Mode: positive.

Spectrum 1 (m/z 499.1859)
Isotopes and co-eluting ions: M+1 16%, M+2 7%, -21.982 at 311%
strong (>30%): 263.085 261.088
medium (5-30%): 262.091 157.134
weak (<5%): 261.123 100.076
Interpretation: Best ion formula, uncertain: C16H36N4NaO8S2+. Confidence 0.89. tR 9.6 min. Collision energy 50.
Peak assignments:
  157.134: C8H17N2O+

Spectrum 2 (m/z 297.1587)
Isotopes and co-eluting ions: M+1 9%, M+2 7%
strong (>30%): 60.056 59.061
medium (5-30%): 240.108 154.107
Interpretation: Best ion formula, uncertain: C18H21N2O2+. A better scan would help confirm this. tR 9.6 min. Collision energy 50.

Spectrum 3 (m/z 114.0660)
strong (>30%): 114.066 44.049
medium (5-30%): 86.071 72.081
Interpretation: [M+H]+ of C4H7N3O, probably Creatinine, CN1CC(=O)NC1=N. Likely class: Carboxylic acids and derivatives. Confidence 0.87. tR 9.6 min. Collision energy 50.
Peak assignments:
  44.049: C2H6N+ loss of C2H2N2O
  86.071: C3H8N3+ loss of CO
  114.066: C4H8N3O+ precursor
Candidates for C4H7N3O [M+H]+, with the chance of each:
  Creatinine, CN1CC(=O)NC1=N (87%)
  something else (13%)

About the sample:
Organism or sample type: Homo sapiens (uninfected)
Acquired on: Thermo Orbitrap Exploris 240
Time: 8 h
Material: red blood cells
Treatment: vehicle (DMSO)
Health: uninfected
This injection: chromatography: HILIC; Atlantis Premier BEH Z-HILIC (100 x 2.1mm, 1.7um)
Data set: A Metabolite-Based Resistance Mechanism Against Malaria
